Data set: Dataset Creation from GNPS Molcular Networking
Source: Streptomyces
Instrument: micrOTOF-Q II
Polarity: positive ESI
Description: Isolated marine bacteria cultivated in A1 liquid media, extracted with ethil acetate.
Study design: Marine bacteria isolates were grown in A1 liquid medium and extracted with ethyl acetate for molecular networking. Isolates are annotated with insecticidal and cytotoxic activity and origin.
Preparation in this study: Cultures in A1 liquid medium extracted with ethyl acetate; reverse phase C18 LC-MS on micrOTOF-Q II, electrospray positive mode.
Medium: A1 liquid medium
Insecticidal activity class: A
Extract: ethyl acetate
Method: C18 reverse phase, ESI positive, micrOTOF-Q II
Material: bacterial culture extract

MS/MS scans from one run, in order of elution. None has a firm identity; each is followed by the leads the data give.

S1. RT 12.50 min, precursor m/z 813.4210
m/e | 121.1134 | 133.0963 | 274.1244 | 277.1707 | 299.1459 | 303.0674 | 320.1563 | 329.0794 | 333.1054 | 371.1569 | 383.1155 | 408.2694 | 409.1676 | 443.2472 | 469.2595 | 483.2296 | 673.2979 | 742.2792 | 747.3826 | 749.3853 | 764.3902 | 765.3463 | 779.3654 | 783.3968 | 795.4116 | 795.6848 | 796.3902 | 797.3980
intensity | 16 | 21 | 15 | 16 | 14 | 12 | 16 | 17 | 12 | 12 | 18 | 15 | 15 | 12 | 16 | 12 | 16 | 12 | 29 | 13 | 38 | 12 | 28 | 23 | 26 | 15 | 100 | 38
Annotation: Precursor loses NH3 to 796.3902, CH2O to 783.3968.

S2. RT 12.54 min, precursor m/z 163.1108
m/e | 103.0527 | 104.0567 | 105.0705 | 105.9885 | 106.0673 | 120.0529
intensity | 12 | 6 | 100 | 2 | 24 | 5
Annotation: Candidate ion formulas, none certain: C11H15O+, score 0.30.

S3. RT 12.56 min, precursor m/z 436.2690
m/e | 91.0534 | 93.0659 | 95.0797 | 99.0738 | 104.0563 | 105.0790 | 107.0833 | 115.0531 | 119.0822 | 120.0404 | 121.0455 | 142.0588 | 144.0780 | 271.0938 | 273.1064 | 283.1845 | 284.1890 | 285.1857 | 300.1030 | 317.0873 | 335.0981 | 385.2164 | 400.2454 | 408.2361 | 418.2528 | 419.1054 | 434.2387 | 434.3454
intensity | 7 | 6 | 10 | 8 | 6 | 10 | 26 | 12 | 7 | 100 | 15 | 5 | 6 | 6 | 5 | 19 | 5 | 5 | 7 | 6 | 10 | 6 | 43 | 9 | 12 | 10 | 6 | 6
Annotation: Precursor loses H2O to 418.2528, 2 H2O to 400.2454. Low-mass fragments fit 142.0588 C5H8N3O2+.

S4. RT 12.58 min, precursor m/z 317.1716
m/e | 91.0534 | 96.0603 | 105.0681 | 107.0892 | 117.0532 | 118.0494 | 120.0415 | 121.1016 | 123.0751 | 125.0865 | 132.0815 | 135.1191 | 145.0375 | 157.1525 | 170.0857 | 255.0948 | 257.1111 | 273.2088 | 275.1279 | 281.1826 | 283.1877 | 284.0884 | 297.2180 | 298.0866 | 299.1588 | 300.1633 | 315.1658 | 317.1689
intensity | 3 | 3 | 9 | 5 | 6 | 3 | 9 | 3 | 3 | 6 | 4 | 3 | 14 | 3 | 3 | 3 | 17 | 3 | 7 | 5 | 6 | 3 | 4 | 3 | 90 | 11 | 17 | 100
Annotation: Precursor loses H2O to 299.1588. Candidate ion formulas, none certain: C14H25N2O6+, score 0.67. The first would be C14H24N2O6 as [M+H]+. Assuming C14H25N2O6+: assigned ions: 299.1588 C14H23N2O5+, 257.1111 C11H17N2O5+, 145.0375 C8H5N2O+, 132.0815 C9H10N+, 117.0532 C5H9O3+, 105.0681 C8H9+.

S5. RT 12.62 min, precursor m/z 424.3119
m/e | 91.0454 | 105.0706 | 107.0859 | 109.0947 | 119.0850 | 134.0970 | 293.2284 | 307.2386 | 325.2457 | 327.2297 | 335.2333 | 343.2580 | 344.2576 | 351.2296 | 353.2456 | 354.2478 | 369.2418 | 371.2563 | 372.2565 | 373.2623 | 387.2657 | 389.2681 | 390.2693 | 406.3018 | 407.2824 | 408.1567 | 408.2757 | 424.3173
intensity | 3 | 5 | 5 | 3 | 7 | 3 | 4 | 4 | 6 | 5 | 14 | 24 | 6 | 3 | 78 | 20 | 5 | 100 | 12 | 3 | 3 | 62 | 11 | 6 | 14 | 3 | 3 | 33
ion | - | C8H9+ | C8H11+ | - | C9H11+ | - | - | C23H31+ | - | C22H31O2+ | C24H31O+ | C23H35O2+ | C22H34NO2+ | - | C24H33O2+ | - | - | C24H35O3+ | - | - | - | C24H37O4+ | - | - | - | - | - | -
Annotation: C24H42NO5+; most likely C24H38O5 as [M+NH4]+. No structure assigned. Class: Steroids and steroid derivatives. Confidence 0.93.
Chance of each structure for C24H38O5 [M+NH4]+: 7-Ketodeoxycholic acid, CC(CCC(=O)O)C1CCC2C3C(=O)CC4CC(O)CCC4(C)C3CC(O)C12C: 30%; CC(CCC(=O)O)C1CCC2C3C(O)CC4CC(O)CCC4(C)C3C(=O)CC12C: 4%; something else: 66%

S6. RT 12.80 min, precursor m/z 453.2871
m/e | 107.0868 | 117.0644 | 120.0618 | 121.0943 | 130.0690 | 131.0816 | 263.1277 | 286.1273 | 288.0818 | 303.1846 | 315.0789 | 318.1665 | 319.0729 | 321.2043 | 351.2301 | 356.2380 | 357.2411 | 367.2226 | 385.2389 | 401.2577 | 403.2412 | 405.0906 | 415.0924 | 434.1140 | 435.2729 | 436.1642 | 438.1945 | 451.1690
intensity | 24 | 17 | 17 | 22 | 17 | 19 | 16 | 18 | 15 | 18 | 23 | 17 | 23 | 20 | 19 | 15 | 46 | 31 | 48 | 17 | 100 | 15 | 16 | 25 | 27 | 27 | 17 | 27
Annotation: Tentative composition C25H41O7+. Some main peaks are unassigned, so the spectrum may be mixed.

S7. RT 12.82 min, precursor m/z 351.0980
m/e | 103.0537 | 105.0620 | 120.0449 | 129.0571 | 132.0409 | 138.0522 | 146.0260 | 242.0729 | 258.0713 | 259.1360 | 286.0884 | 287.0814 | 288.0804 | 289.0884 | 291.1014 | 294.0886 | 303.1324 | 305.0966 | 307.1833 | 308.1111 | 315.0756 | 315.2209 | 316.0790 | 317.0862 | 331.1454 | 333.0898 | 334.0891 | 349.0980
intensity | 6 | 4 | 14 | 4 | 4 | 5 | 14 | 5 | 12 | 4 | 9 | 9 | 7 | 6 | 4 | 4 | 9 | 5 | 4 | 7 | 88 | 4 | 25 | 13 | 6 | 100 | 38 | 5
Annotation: Ion formula C19H15N2O5+; adduct and structure open. Another ion of the same compound would help confirm this.

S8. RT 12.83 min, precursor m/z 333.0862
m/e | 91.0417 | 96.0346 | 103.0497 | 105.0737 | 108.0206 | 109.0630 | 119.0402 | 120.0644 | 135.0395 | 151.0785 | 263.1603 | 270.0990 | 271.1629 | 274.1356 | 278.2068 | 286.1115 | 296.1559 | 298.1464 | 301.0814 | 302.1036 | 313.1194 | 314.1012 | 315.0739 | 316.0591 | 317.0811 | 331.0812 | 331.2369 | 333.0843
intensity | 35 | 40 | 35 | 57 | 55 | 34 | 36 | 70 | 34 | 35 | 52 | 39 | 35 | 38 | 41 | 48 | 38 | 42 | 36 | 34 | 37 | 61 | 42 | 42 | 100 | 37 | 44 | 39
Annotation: Tentative composition C19H13N2O4+. Possibly formed in the source. Some main peaks are unassigned, so the spectrum may be mixed.
